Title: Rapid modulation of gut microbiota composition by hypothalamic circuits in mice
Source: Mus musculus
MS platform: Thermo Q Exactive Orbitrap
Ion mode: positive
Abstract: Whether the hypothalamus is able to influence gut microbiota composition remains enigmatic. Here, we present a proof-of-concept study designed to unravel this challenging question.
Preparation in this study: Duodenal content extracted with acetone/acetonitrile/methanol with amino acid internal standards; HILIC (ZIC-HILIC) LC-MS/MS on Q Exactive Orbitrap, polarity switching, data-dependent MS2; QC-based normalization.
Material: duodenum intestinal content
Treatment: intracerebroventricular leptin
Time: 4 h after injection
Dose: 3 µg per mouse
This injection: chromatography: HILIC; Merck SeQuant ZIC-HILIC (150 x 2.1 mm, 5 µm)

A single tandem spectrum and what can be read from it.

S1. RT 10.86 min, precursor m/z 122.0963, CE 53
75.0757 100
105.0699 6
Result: Composition C8H12N+; not identified further. A better scan would help confirm this. Some main peaks are unassigned, so the spectrum may be mixed. The spectrum may be mixed.
